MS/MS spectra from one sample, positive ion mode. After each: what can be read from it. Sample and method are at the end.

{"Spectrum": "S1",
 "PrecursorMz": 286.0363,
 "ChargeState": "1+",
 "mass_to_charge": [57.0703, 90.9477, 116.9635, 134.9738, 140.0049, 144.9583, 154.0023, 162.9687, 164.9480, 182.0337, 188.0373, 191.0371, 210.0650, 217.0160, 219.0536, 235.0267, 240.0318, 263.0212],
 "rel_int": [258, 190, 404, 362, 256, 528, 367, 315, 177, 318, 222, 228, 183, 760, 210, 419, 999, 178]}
Reads as iron adduct ion (FeC10H16NO5+). (p = 0.83). Retention 310 s.

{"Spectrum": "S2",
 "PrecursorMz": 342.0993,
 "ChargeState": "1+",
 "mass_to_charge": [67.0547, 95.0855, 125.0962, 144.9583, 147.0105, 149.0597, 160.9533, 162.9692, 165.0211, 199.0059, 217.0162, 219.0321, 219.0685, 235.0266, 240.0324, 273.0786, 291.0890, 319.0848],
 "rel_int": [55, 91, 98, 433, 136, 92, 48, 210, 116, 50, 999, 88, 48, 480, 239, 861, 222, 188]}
Reads as iron adduct ion (FeC14H24NO5+). (p = 0.61). Retention 311 s.

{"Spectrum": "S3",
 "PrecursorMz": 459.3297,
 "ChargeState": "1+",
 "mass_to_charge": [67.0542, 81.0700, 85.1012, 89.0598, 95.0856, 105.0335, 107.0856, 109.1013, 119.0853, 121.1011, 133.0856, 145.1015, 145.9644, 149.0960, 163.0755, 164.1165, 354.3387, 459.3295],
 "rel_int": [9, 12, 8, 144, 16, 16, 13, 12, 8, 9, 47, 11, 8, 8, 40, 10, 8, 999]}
Tentative composition C23H48NaO7+. Another ion of the same compound would help confirm this. (p = 0.55). Retention 312 s.
Peak formulas, by exact mass: 67.0542 = C5H7+ | 81.0700 = C6H9+ | 85.1012 = C6H13+ | 89.0598 = C4H9O2+ | 95.0856 = C7H11+ | 105.0335 = C7H5O+ | 107.0856 = C8H11+ | 109.1013 = C8H13+ | 119.0853 = C9H11+ | 121.1011 = C9H13+ | 133.0856 = C6H13O3+ | 145.1015 = C11H13+ | 149.0960 = C10H13O+ | 163.0755 = C10H11O2+ | 459.3295 = C23H48NaO7+ precursor

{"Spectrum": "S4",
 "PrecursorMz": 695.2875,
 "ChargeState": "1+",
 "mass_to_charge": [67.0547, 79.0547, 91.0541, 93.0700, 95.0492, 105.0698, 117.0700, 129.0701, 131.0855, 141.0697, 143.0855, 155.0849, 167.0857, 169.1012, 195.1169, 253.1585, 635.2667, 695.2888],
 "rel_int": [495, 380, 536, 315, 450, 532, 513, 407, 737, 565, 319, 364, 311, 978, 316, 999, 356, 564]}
Tentative composition C32H48NaO15+. Another ion of the same compound would help confirm this. (p = 0.63). Retention 312 s.
Peak formulas, by exact mass: 67.0547 = C5H7+ | 79.0547 = C6H7+ | 91.0541 = C7H7+ | 93.0700 = C7H9+ | 95.0492 = C6H7O+ | 105.0698 = C8H9+ | 117.0700 = C9H9+ | 129.0701 = C10H9+ | 131.0855 = C10H11+ | 141.0697 = C11H9+ | 143.0855 = C11H11+ | 155.0849 = C12H11+ | 167.0857 = C13H11+ | 169.1012 = C13H13+ | 195.1169 = C15H15+ | 253.1585 = C18H21O+ | 635.2667 = C30H44NaO13+ (C2H4O2 lost) | 695.2888 = C32H48NaO15+ precursor

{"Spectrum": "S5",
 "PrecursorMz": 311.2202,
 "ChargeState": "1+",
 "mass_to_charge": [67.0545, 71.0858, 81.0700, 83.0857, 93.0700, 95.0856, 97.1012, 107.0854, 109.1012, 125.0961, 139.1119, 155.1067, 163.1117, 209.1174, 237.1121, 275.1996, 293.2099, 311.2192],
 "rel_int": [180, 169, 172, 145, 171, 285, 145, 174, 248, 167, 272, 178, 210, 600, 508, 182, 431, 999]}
Neutral losses: H2O to 293.2099, 2 H2O to 275.1996. By mass alone: 163.1117 C11H15O+, 155.1067 C9H15O2+, 139.1119 C9H15O+, 125.0961 C8H13O+, 109.1012 C8H13+, 107.0854 C8H11+, 97.1012 C7H13+, 95.0856 C7H11+, 93.0700 C7H9+, 83.0857 C6H11+, 81.0700 C6H9+, 71.0858 C5H11+, 67.0545 C5H7+. Retention 313 s.

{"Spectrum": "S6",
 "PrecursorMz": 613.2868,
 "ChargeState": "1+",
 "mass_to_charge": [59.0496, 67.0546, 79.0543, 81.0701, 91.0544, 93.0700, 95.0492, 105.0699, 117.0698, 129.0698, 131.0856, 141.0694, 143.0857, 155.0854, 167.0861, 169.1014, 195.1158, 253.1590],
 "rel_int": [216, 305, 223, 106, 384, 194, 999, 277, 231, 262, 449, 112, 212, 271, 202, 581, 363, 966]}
Formula candidates: C30H45O13+, score 0.35. By mass alone: 169.1014 C13H13+, 155.0854 C12H11+, 143.0857 C11H11+, 141.0694 C11H9+, 131.0856 C10H11+, 129.0698 C10H9+, 117.0698 C9H9+, 105.0699 C8H9+, 95.0492 C6H7O+, 93.0700 C7H9+, 91.0544 C7H7+, 81.0701 C6H9+, 79.0543 C6H7+, 67.0546 C5H7+, 59.0496 C3H7O+. Often a marker: 91.0544 (benzyl or tropylium); isomers are possible. Retention 313 s.

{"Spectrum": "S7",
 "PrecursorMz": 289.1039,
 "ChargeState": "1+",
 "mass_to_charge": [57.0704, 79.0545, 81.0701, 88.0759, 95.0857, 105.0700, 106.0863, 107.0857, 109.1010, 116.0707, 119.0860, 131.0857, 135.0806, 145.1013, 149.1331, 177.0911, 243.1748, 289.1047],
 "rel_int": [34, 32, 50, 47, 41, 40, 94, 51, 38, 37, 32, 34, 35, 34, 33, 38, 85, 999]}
By mass alone: 149.1331 C11H17+, 145.1013 C11H13+, 135.0806 C9H11O+, 131.0857 C10H11+, 119.0860 C9H11+, 116.0707 C5H10NO2+, 109.1010 C8H13+, 107.0857 C8H11+, 106.0863 C4H12NO2+, 105.0700 C8H9+, 95.0857 C7H11+, 88.0759 C4H10NO+, 81.0701 C6H9+, 79.0545 C6H7+, 57.0704 C4H9+. Retention 313 s.

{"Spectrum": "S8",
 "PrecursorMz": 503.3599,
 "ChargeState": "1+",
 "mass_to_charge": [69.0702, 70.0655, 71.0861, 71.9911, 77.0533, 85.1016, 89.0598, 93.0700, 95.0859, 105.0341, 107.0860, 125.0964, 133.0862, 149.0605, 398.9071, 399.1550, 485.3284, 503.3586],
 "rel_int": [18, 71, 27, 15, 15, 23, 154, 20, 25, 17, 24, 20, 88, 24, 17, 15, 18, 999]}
By mass alone: 133.0862 C6H13O3+, 125.0964 C8H13O+, 107.0860 C8H11+, 95.0859 C7H11+, 93.0700 C7H9+, 89.0598 C4H9O2+, 85.1016 C6H13+, 71.0861 C5H11+, 70.0655 C4H8N+, 69.0702 C5H9+. Often a marker: 133.0862 (polyethylene glycol unit), 89.0598 (polyethylene glycol unit), 70.0655 (proline immonium); isomers are possible. Retention 314 s.

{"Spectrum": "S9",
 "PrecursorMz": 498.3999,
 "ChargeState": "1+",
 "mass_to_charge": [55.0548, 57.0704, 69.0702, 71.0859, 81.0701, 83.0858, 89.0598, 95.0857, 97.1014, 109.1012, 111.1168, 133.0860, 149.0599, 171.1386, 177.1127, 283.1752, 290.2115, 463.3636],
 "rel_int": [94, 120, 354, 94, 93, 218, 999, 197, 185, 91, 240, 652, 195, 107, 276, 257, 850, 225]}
Tentatively CCCCCCCCCCCOCCOCCOCCOCCOCCOCCOCCO or a related isomer (C25H52O8, [M+NH4]+). (p = 0.51). Retention 314 s.
Peak formulas, by exact mass: 55.0548 = C4H7+ | 57.0704 = C4H9+ | 69.0702 = C5H9+ | 71.0859 = C5H11+ | 81.0701 = C6H9+ | 83.0858 = C6H11+ | 89.0598 = C4H9O2+ | 95.0857 = C7H11+ | 97.1014 = C7H13+ | 109.1012 = C8H13+ | 111.1168 = C8H15+ | 133.0860 = C6H13O3+ | 149.0599 = C9H9O2+ | 171.1386 = C10H19O2+ | 177.1127 = C8H17O4+ | 283.1752 = C12H27O7+ | 463.3636 = C25H51O7+ (H2O + NH3 lost)
Chance of each structure for C25H52O8 [M+NH4]+: CCCCCCCCCCCC(O)COCCOCCOCCOCCOCCOCCO (in silico) 10% | CCCCCCCCCCCOCCOCCOCCOCCOCCOCCOCCO 4% | not listed 86%

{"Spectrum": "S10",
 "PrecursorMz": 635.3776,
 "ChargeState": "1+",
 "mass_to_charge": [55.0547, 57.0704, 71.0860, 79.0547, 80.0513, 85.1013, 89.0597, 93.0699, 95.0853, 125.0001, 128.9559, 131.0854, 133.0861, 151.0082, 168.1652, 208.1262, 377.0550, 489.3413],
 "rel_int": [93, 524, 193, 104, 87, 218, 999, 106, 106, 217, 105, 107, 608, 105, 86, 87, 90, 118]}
By mass alone: 133.0861 C6H13O3+, 131.0854 C10H11+, 95.0853 C7H11+, 93.0699 C7H9+, 89.0597 C4H9O2+, 85.1013 C6H13+, 79.0547 C6H7+, 71.0860 C5H11+, 57.0704 C4H9+, 55.0547 C4H7+. Often a marker: 133.0861 (polyethylene glycol unit), 89.0597 (polyethylene glycol unit); isomers are possible. Retention 314 s.

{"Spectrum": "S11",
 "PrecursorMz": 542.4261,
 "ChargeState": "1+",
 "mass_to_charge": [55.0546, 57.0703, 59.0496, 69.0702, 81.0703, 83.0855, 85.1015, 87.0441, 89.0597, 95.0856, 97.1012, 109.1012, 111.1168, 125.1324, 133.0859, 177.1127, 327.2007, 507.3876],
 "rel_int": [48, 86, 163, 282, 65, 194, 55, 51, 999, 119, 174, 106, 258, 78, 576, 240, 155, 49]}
C27H60NO9+; most likely C27H56O9 as [M+NH4]+. No structure assigned. (p = 0.98). Retention 315 s.
Peak formulas, by exact mass: 55.0546 = C4H7+ | 57.0703 = C4H9+ | 59.0496 = C3H7O+ | 69.0702 = C5H9+ | 81.0703 = C6H9+ | 83.0855 = C6H11+ | 85.1015 = C6H13+ | 87.0441 = C4H7O2+ | 89.0597 = C4H9O2+ | 95.0856 = C7H11+ | 97.1012 = C7H13+ | 109.1012 = C8H13+ | 111.1168 = C8H15+ | 125.1324 = C9H17+ | 133.0859 = C6H13O3+ | 177.1127 = C8H17O4+ | 327.2007 = C14H31O8+ | 507.3876 = C27H55O8+ (H2O + NH3 lost)
Chance of each structure for C27H56O9 [M+NH4]+: CCCCCCCCCCCC(O)COCCOCCOCCOCCOCCOCCOCCO (in silico) 9% | CCCCCCCCCCCCOCOCCOCCOCCOCCOCCOCCOCCO 5% | not listed 86%

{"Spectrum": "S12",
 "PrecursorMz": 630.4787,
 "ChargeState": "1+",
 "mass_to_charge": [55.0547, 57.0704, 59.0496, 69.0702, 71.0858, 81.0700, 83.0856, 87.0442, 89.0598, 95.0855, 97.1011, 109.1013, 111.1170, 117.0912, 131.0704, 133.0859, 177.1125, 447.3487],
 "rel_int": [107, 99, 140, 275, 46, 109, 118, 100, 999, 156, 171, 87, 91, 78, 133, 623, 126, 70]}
Tentatively CCCCCCCCCCCOCCOCCOCCOCCOCCOCCOCCOCCOCCOCCO or a related isomer (C31H64O11, [M+NH4]+). (p = 0.52). Retention 315 s.
Peak formulas, by exact mass: 55.0547 = C4H7+ | 57.0704 = C4H9+ | 59.0496 = C3H7O+ | 69.0702 = C5H9+ | 71.0858 = C5H11+ | 81.0700 = C6H9+ | 83.0856 = C6H11+ | 87.0442 = C4H7O2+ | 89.0598 = C4H9O2+ | 95.0855 = C7H11+ | 97.1011 = C7H13+ | 109.1013 = C8H13+ | 111.1170 = C8H15+ | 117.0912 = C6H13O2+ | 131.0704 = C6H11O3+ | 133.0859 = C6H13O3+ | 177.1125 = C8H17O4+
Chance of each structure for C31H64O11 [M+NH4]+: CCCCCCCCCCCC(O)COCCOCCOCCOCCOCCOCCOCCOCCOCCO (in silico) 7% | CCCCCCCCCCCOCCOCCOCCOCCOCCOCCOCCOCCOCCOCCO 3% | not listed 90%

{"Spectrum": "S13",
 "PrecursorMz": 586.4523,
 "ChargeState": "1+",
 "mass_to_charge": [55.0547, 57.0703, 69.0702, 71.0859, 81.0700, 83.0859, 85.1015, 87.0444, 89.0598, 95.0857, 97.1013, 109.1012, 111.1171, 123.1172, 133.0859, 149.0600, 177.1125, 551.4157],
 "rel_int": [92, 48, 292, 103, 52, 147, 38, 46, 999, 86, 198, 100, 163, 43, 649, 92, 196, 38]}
Tentatively CCCCCCCCCCCOCCOCCOCCOCCOCCOCCOCCOCCOCCO or a related isomer (C29H60O10, [M+NH4]+). (p = 0.52). Retention 316 s.
Peak formulas, by exact mass: 55.0547 = C4H7+ | 57.0703 = C4H9+ | 69.0702 = C5H9+ | 71.0859 = C5H11+ | 81.0700 = C6H9+ | 83.0859 = C6H11+ | 87.0444 = C4H7O2+ | 89.0598 = C4H9O2+ | 95.0857 = C7H11+ | 97.1013 = C7H13+ | 109.1012 = C8H13+ | 111.1171 = C8H15+ | 123.1172 = C9H15+ | 133.0859 = C6H13O3+ | 149.0600 = C9H9O2+ | 177.1125 = C8H17O4+
Chance of each structure for C29H60O10 [M+NH4]+: CCCCCCCCCCCC(O)COCCOCCOCCOCCOCCOCCOCCOCCO (in silico) 11% | CCCCCCCCCCCOCCOCCOCCOCCOCCOCCOCCOCCOCCO 5% | not listed 84%

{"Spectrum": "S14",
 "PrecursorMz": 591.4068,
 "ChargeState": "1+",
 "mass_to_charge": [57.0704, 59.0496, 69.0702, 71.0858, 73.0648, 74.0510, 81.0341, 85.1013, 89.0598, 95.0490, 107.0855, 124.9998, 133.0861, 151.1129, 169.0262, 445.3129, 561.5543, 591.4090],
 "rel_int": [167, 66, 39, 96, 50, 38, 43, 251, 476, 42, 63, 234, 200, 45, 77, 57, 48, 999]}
Tentatively CCCCCCCCCCCOCCOCCOCCOCCOCCOCCOCCOCCOCCO or a related isomer (C29H60O10, [M+Na]+). Another ion of the same compound would help confirm this. (p = 0.52). Retention 316 s.
Peak formulas, by exact mass: 57.0704 = C4H9+ | 59.0496 = C3H7O+ | 69.0702 = C5H9+ | 71.0858 = C5H11+ | 73.0648 = C4H9O+ | 81.0341 = C5H5O+ | 85.1013 = C6H13+ | 89.0598 = C4H9O2+ | 95.0490 = C6H7O+ | 107.0855 = C8H11+ | 133.0861 = C6H13O3+ | 445.3129 = C22H46NaO7+ | 591.4090 = C29H60NaO10+ precursor

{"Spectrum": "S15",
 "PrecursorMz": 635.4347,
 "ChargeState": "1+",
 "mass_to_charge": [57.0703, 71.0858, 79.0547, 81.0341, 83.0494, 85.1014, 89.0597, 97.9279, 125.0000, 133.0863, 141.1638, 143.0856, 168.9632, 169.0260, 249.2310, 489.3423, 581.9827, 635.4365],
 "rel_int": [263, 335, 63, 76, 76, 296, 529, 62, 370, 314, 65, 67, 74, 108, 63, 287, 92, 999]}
Tentatively CCCCCCCCCCCOCCOCCOCCOCCOCCOCCOCCOCCOCCOCCO or a related isomer (C31H64O11, [M+Na]+). Another ion of the same compound would help confirm this. (p = 0.51). Retention 316 s.
Peak formulas, by exact mass: 57.0703 = C4H9+ | 71.0858 = C5H11+ | 79.0547 = C6H7+ | 81.0341 = C5H5O+ | 83.0494 = C5H7O+ | 85.1014 = C6H13+ | 89.0597 = C4H9O2+ | 133.0863 = C6H13O3+ | 141.1638 = C10H21+ | 143.0856 = C11H11+ | 489.3423 = C24H50NaO8+ | 635.4365 = C31H64NaO11+ precursor

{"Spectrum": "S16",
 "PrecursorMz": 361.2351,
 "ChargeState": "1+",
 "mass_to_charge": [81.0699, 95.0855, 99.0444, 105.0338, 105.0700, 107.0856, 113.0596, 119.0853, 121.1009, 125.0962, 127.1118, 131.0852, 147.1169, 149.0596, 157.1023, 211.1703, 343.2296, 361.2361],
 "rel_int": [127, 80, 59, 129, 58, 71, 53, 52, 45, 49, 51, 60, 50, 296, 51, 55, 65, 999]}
Tentative composition C22H33O4+. This scan alone may not settle the call. (p = 0.76). Retention 316 s.
Peak formulas, by exact mass: 81.0699 = C6H9+ | 95.0855 = C7H11+ | 99.0444 = C5H7O2+ | 105.0338 = C7H5O+ | 105.0700 = C8H9+ | 107.0856 = C8H11+ | 113.0596 = C6H9O2+ | 119.0853 = C9H11+ | 121.1009 = C9H13+ | 125.0962 = C8H13O+ | 127.1118 = C8H15O+ | 131.0852 = C10H11+ | 147.1169 = C11H15+ | 149.0596 = C9H9O2+ | 211.1703 = C13H23O2+ | 361.2361 = C22H33O4+ precursor

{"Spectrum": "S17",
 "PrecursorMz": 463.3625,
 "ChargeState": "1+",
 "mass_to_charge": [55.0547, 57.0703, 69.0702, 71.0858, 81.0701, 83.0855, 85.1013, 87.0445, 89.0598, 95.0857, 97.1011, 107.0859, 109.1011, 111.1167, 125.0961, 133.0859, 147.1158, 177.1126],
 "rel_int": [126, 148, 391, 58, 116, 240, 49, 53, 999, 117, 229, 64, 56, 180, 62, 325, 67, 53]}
Formula candidates: C25H51O7+, score 0.78. Top candidate: [M+H]+ of C25H50O7. If C25H51O7+: peaks explained: 125.0961 C8H13O+, 111.1167 C8H15+, 109.1011 C8H13+, 107.0859 C8H11+, 97.1011 C7H13+, 95.0857 C7H11+, 87.0445 C4H7O2+, 85.1013 C6H13+, 83.0855 C6H11+, 81.0701 C6H9+, 71.0858 C5H11+, 69.0702 C5H9+, 57.0703 C4H9+, 55.0547 C4H7+. Retention 317 s.

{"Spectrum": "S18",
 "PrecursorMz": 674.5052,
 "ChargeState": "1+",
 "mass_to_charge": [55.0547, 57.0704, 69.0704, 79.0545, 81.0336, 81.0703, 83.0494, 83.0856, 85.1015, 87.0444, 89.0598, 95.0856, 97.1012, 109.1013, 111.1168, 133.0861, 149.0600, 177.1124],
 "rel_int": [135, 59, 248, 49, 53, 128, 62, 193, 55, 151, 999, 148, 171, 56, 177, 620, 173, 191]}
Tentatively CCCCCCCCCCCOCCOCCOCCOCCOCCOCCOCCOCCOCCOCCOCCO or a related isomer (C33H68O12, [M+NH4]+). (p = 0.51). Retention 318 s.
Peak formulas, by exact mass: 55.0547 = C4H7+ | 57.0704 = C4H9+ | 69.0704 = C5H9+ | 79.0545 = C6H7+ | 81.0336 = C5H5O+ | 81.0703 = C6H9+ | 83.0494 = C5H7O+ | 83.0856 = C6H11+ | 85.1015 = C6H13+ | 87.0444 = C4H7O2+ | 89.0598 = C4H9O2+ | 95.0856 = C7H11+ | 97.1012 = C7H13+ | 109.1013 = C8H13+ | 111.1168 = C8H15+ | 133.0861 = C6H13O3+ | 149.0600 = C9H9O2+ | 177.1124 = C8H17O4+

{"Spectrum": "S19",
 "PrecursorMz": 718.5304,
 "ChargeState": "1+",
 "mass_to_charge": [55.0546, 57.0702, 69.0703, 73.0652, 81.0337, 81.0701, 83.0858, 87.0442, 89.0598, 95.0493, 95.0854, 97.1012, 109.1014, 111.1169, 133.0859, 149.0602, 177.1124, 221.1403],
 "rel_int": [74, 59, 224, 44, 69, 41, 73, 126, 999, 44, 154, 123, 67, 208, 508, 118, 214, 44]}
Tentatively CCCCCCCCCCCOCCOCCOCCOCCOCCOCCOCCOCCOCCOCCOCCOCCO or a related isomer (C35H72O13, [M+NH4]+). (p = 0.52). Retention 318 s.
Peak formulas, by exact mass: 55.0546 = C4H7+ | 57.0702 = C4H9+ | 69.0703 = C5H9+ | 73.0652 = C4H9O+ | 81.0337 = C5H5O+ | 81.0701 = C6H9+ | 83.0858 = C6H11+ | 87.0442 = C4H7O2+ | 89.0598 = C4H9O2+ | 95.0493 = C6H7O+ | 95.0854 = C7H11+ | 97.1012 = C7H13+ | 109.1014 = C8H13+ | 111.1169 = C8H15+ | 133.0859 = C6H13O3+ | 149.0602 = C9H9O2+ | 177.1124 = C8H17O4+
Chance of each structure for C35H72O13 [M+NH4]+: CCCCCCCCCCCOCCOCCOCCOCCOCCOCCOCCOCCOCCOCCOCCOCCO 24% | not listed 76%

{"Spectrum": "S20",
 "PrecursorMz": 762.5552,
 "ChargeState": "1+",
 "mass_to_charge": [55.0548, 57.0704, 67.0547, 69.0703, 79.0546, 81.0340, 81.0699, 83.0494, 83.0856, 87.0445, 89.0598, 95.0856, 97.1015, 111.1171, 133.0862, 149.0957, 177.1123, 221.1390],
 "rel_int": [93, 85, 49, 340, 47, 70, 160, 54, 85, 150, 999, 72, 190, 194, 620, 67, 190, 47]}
Tentative composition C37H80NO14+. (p = 0.67). Retention 318 s.
Peak formulas, by exact mass: 55.0548 = C4H7+ | 57.0704 = C4H9+ | 67.0547 = C5H7+ | 69.0703 = C5H9+ | 79.0546 = C6H7+ | 81.0340 = C5H5O+ | 81.0699 = C6H9+ | 83.0494 = C5H7O+ | 83.0856 = C6H11+ | 87.0445 = C4H7O2+ | 89.0598 = C4H9O2+ | 95.0856 = C7H11+ | 97.1015 = C7H13+ | 111.1171 = C8H15+ | 133.0862 = C6H13O3+ | 149.0957 = C10H13O+ | 177.1123 = C8H17O4+ | 221.1390 = C10H21O5+

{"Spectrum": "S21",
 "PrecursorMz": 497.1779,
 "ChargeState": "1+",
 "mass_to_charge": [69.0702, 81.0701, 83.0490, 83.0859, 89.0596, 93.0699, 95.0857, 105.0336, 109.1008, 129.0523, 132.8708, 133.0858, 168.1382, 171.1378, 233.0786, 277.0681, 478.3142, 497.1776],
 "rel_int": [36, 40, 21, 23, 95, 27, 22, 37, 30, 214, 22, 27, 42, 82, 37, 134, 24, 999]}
Tentative composition C25H30NaO9+. This scan alone may not settle the call. (p = 0.87). Retention 318 s.
Peak formulas, by exact mass: 69.0702 = C5H9+ | 81.0701 = C6H9+ | 83.0490 = C5H7O+ | 83.0859 = C6H11+ | 89.0596 = C4H9O2+ | 93.0699 = C7H9+ | 95.0857 = C7H11+ | 105.0336 = C7H5O+ | 109.1008 = C8H13+ | 129.0523 = C4H10NaO3+ | 133.0858 = C6H13O3+ | 171.1378 = C10H19O2+ | 233.0786 = C11H14NaO4+ | 277.0681 = C12H14NaO6+ | 497.1776 = C25H30NaO9+ precursor

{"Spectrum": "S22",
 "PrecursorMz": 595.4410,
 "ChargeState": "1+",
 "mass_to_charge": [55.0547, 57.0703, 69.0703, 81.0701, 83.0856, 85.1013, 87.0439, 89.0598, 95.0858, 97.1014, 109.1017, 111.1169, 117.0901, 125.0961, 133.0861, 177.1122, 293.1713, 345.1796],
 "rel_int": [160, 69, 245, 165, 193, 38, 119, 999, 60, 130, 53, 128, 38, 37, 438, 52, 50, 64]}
Tentative composition C31H63O10+. (p = 0.64). Retention 319 s.
Peak formulas, by exact mass: 55.0547 = C4H7+ | 57.0703 = C4H9+ | 69.0703 = C5H9+ | 81.0701 = C6H9+ | 83.0856 = C6H11+ | 87.0439 = C4H7O2+ | 89.0598 = C4H9O2+ | 95.0858 = C7H11+ | 97.1014 = C7H13+ | 109.1017 = C8H13+ | 111.1169 = C8H15+ | 133.0861 = C6H13O3+ | 177.1122 = C8H17O4+

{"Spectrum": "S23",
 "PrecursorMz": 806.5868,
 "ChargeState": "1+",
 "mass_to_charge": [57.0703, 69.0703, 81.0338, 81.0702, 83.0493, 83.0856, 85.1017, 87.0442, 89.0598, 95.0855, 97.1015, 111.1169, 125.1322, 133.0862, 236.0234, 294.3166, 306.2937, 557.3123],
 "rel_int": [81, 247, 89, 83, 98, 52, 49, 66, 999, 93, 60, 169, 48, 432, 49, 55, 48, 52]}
By mass alone: 133.0862 C6H13O3+, 111.1169 C8H15+, 97.1015 C7H13+, 95.0855 C7H11+, 89.0598 C4H9O2+, 87.0442 C4H7O2+, 83.0856 C6H11+, 83.0493 C5H7O+, 81.0702 C6H9+, 81.0338 C5H5O+, 69.0703 C5H9+, 57.0703 C4H9+. Often a marker: 133.0862 (polyethylene glycol unit), 89.0598 (polyethylene glycol unit); isomers are possible. Retention 320 s.

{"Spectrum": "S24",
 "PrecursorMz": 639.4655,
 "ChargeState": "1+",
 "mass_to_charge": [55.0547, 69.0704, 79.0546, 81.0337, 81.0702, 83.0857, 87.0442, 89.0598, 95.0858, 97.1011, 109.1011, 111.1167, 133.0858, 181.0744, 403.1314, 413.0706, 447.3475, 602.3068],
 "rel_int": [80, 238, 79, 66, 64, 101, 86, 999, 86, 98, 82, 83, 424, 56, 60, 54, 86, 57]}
Tentative composition C33H67O11+. (p = 0.66). Retention 320 s.
Peak formulas, by exact mass: 55.0547 = C4H7+ | 69.0704 = C5H9+ | 79.0546 = C6H7+ | 81.0337 = C5H5O+ | 81.0702 = C6H9+ | 83.0857 = C6H11+ | 87.0442 = C4H7O2+ | 89.0598 = C4H9O2+ | 95.0858 = C7H11+ | 97.1011 = C7H13+ | 109.1011 = C8H13+ | 111.1167 = C8H15+ | 133.0858 = C6H13O3+

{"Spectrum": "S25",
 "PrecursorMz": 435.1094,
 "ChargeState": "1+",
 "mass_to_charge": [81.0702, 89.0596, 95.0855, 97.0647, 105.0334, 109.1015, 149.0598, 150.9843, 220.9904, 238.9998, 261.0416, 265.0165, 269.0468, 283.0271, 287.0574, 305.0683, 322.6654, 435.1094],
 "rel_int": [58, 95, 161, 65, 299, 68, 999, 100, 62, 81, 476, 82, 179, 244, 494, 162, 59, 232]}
Tentatively cyflufenamid, O=C(Cc1ccccc1)NC(=NOCC1CC1)c1c(C(F)(F)F)ccc(F)c1F or a related isomer (C20H17F5N2O2, [M+Na]+). This scan alone may not settle the call. (p = 0.69). Retention 321 s.
Peak formulas, by exact mass: 81.0702 = C6H9+ | 95.0855 = C7H11+ | 97.0647 = C6H9O+ | 105.0334 = C7H5O+ | 109.1015 = C8H13+ | 149.0598 = C9H9O2+ | 261.0416 = C9H7F5N2Na+ | 283.0271 = C11H5F5N2Na+ | 287.0574 = C11H9F5N2Na+ | 435.1094 = C20H17F5N2NaO2+ precursor
Chance of each structure for C20H17F5N2O2 [M+Na]+: cyflufenamid, O=C(Cc1ccccc1)NC(=NOCC1CC1)c1c(C(F)(F)F)ccc(F)c1F 32% | not listed 68%

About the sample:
Organism: Homo sapiens
Instrument: Q Exactive
Extract: 100% water
Material: feces
Method: C18 RP-UHPLC Q Exactive positive
Swab type: S2
Study: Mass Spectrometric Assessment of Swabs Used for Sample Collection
Keywords: Swab, metabolomics, GNPS, feces
